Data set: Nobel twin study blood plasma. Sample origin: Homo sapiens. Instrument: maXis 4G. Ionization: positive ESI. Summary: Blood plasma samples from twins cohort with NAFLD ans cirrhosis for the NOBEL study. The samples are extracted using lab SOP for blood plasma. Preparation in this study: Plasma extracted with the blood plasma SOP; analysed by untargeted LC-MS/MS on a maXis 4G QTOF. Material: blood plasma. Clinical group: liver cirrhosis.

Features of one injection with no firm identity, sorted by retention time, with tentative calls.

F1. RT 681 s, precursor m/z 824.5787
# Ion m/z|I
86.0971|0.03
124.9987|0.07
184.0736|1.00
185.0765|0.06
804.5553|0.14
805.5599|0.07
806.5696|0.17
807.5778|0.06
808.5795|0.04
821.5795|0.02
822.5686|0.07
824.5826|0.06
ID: Likely the lipid PC 38:5;O (C46H82NO9P, [M+H]+).
Assigned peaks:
  124.9987 = C2H6O4P+
  184.0736 = C5H15NO4P+
  806.5696 = C46H81NO8P+
  824.5826 = C46H83NO9P+ (precursor)

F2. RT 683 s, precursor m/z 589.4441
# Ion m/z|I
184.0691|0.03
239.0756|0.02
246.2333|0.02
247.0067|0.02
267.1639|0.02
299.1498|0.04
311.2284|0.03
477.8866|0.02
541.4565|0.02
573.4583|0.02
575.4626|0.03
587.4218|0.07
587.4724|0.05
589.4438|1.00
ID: No formula scored well. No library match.

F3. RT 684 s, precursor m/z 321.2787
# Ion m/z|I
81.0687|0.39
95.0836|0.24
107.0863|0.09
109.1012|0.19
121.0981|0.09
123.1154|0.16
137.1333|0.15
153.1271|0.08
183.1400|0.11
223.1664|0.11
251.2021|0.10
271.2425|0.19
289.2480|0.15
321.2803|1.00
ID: Ion formula C21H37O2+; adduct and structure open.

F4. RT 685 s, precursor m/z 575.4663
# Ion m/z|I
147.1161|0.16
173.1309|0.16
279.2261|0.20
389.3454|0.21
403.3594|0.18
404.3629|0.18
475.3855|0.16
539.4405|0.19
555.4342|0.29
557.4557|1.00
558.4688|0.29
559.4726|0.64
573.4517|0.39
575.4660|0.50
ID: Ion formula C36H63O5+; adduct and structure open. A better scan would help confirm this.

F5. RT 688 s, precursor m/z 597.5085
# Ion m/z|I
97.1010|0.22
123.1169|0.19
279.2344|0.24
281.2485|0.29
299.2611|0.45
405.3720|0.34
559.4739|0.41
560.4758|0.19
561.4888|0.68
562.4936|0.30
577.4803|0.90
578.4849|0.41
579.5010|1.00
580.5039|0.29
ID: C36H69O6+; most likely C36H68O6 as [M+H]+. No structure assigned.

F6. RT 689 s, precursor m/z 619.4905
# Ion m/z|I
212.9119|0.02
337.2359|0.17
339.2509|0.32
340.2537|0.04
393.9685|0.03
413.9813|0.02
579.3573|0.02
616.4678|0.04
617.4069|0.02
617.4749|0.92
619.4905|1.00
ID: Tentative composition C36H68NaO6+. A better scan would help confirm this.

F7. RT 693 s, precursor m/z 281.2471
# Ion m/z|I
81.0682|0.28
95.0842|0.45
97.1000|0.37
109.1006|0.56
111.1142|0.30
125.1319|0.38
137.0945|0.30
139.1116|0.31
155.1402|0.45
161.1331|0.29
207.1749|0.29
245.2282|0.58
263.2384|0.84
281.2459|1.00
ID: Ion formula C18H33O2+; adduct and structure open.

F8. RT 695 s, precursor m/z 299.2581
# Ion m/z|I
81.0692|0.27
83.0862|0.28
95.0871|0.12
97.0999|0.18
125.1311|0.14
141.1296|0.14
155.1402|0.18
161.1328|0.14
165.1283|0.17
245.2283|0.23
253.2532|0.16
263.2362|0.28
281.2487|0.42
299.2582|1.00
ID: Ion formula C18H35O3+; adduct and structure open. A better scan would help confirm this.
